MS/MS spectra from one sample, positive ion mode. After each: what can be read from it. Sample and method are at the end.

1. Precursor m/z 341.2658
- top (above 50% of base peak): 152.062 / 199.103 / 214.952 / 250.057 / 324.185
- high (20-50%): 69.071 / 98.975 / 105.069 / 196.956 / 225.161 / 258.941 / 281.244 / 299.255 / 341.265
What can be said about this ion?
Losses from the precursor: C2H2O to 299.255. By mass alone: 69.071 C5H9+. Retention time: 0.9 min.

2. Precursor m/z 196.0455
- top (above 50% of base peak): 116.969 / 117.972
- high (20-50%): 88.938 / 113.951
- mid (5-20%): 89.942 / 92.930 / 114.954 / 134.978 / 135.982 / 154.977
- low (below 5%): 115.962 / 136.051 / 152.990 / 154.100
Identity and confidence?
Likely inorganic or metal-containing ion. Retention time: 1.0 min.

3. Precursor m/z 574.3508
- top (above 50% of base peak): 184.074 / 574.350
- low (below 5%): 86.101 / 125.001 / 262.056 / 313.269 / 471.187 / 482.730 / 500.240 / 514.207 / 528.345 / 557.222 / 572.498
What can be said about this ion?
Tentative formulas, best first: C29H53NO8P+ 0.39. Retention time: 1.6 min.

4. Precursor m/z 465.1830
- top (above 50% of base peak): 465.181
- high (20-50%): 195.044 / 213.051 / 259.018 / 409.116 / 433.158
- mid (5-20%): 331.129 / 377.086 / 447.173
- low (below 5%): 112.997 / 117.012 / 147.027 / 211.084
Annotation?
Losses from the precursor: H2O to 447.173, CH4O to 433.158. Retention time: 1.9 min.

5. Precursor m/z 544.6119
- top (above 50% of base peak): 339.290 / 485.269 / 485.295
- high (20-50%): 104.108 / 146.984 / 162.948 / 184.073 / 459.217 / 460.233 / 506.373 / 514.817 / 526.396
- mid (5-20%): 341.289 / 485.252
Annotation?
By mass alone: 104.108 C5H14NO+. Retention time: 2.5 min.

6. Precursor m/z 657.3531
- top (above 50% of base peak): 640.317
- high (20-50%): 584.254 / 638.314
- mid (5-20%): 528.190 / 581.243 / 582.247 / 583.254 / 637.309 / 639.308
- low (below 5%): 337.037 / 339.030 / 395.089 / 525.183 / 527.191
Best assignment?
Unassigned. Retention time: 2.6 min.

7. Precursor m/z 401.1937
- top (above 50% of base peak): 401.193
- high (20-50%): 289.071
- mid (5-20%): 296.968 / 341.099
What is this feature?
Best ion formula, uncertain: C21H30NaO6+. Retention time: 3.1 min.

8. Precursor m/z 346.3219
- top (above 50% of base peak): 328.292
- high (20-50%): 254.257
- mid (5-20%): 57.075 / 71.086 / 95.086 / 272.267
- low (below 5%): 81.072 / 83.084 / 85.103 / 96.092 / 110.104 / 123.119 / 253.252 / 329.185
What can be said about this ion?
By mass alone: 95.086 C7H11+, 71.086 C5H11+. Retention time: 3.2 min.

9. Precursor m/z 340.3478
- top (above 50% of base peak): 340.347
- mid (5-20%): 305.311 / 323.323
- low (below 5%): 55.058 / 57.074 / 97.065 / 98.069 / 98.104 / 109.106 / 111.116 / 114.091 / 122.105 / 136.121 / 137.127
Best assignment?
Losses from the precursor: NH3 to 323.323, H2O + NH3 to 305.311. By mass alone: 97.065 C6H9O+. Retention time: 4.5 min.

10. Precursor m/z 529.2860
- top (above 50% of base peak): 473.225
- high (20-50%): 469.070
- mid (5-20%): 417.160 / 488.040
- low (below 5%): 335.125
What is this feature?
Tentative formulas, best first: C23H45O13+ 0.34; C36H37N2O2+ 0.19. Losses from the precursor: C4H8 to 473.225. Retention time: 4.6 min.

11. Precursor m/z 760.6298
- top (above 50% of base peak): 184.073 [C7H10N3O3+] / 760.631 [C42H87N3O6P+ precursor]
- mid (5-20%): 185.073
- low (below 5%): 59.065 / 86.100 / 104.117 / 125.002 / 185.079 / 701.479
What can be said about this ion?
Best ion formula, uncertain: C42H87N3O6P+. A better scan would help confirm this. Retention time: 5.1 min.

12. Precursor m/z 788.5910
- top (above 50% of base peak): 730.537 [C40H77NO8P+]
- high (20-50%): 788.591 [C42H83N3O8P+ precursor]
- mid (5-20%): 184.072 [C7H10N3O3+]
Best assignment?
Best ion formula, uncertain: C42H83N3O8P+. Retention time: 5.6 min.
Structure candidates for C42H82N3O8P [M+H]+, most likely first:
- CCCCCCCCCCCCCCCC(=O)OCC(COP(=O)([O-])OCC[N+](C)(C)C)OC(=O)CCCCCCCCCCCCC1(CCCC)N=N1 (0.14)
- CCCCCCCCCCCCCCCCCC(=O)OCC(COP(=O)([O-])OCC[N+](C)(C)C)OC(=O)CCCCCCCCCCC1(CCCC)N=N1 (0.05)
- CCCCCCCCCCCCCCCCCC(=O)OCC(COP(=O)([O-])OCC[N+](C)(C)C)OC(=O)CCCCC1(CCCCCCCCCC)N=N1 (0.03)
- not listed (0.78)

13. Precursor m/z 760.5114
- top (above 50% of base peak): 184.072 / 186.076 [C8H12NO4+]
- high (20-50%): 185.076 / 187.080
- mid (5-20%): 125.001 / 758.120
Annotation?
Best ion formula, uncertain: C38H76NNaO10P+. Another ion of the same compound would help confirm this. Retention time: 5.7 min.

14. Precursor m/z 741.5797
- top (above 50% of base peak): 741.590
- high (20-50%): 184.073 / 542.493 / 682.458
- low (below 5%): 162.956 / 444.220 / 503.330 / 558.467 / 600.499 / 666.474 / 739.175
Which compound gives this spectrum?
Best ion formula, uncertain: C40H81N2NaO6P+. The selected precursor is its M+2 isotope peak. Retention time: 5.8 min.

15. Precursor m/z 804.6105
- top (above 50% of base peak): 184.074 [C5H15NO4P+]
- high (20-50%): 663.530 / 798.610
- mid (5-20%): 124.999
What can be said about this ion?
Best ion formula, uncertain: C44H87NO9P+. Likely class: Glycerophospholipids. Retention time: 6.6 min.

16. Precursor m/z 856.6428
- top (above 50% of base peak): 856.646 [C48H91NO9P+ precursor]
- mid (5-20%): 184.074 [C5H15NO4P+] / 798.641 [C46H89NO7P+]
- low (below 5%): 673.529 / 848.653 / 848.678 / 853.935
What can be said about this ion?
A weak lead: PC 40:3;O, C48H90NO9P, [M+H]+. Retention time: 7.4 min.

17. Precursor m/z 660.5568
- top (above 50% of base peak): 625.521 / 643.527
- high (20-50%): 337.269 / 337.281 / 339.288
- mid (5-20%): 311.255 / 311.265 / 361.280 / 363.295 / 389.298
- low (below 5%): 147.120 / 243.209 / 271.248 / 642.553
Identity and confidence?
Ion formula C41H74NO5+; adduct and structure open. A better scan would help confirm this. Retention time: 7.5 min.

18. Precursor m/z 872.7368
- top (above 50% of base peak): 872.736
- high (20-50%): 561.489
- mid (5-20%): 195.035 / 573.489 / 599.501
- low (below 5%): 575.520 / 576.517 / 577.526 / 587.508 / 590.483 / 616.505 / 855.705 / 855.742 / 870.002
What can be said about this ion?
Best ion formula, uncertain: C55H99O7+. The selected precursor is its M+1 isotope peak. Retention time: 9.5 min.

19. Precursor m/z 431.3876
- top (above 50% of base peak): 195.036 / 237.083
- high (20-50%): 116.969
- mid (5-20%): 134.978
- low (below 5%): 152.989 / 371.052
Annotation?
Best ion formula, uncertain: C29H51O2+. Much of the strong signal is not assigned to this ion. Retention time: 9.8 min.

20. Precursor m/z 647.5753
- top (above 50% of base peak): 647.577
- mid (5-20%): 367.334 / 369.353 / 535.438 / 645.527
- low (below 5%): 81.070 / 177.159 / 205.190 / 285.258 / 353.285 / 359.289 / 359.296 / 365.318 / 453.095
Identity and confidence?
Probably CE 18:3, C45H74O2, as [M+H]+. Retention time: 10.5 min.

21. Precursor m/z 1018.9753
- top (above 50% of base peak): 369.352 [C27H45+] / 370.355
- high (20-50%): 933.788
- mid (5-20%): 243.212 [C18H27+] / 603.531 / 738.701 [C46H92NO5+]
- low (below 5%): 147.117 / 161.132 / 649.516 / 650.594 / 730.671 / 1001.851 / 1015.736
Annotation?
Best ion formula, uncertain: C65H128NO6+. Retention time: 10.7 min.

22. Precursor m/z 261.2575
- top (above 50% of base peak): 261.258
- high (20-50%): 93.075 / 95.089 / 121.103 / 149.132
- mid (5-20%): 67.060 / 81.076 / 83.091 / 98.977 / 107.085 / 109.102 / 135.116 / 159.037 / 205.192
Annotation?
Best ion formula, uncertain: C19H33+. This spectrum alone may not be enough to confirm it. Retention time: 10.9 min.

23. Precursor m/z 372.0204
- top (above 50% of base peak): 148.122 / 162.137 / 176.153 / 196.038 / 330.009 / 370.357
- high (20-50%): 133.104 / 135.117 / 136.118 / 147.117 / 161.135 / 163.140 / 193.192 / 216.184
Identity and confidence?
By mass alone: 147.117 C11H15+, 135.117 C10H15+. Retention time: 10.9 min.

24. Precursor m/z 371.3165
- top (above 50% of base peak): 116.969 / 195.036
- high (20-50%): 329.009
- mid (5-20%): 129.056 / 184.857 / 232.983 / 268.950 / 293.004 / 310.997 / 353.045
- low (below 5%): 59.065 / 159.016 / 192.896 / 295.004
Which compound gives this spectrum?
Best ion formula, uncertain: C22H43O4+. This spectrum alone may not be enough to confirm it. Much of the strong signal is not assigned to this ion. Retention time: 14.0 min.

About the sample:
Study organism: Homo sapiens/Rattus norvegicus
Method: QTOF positive mode
Title: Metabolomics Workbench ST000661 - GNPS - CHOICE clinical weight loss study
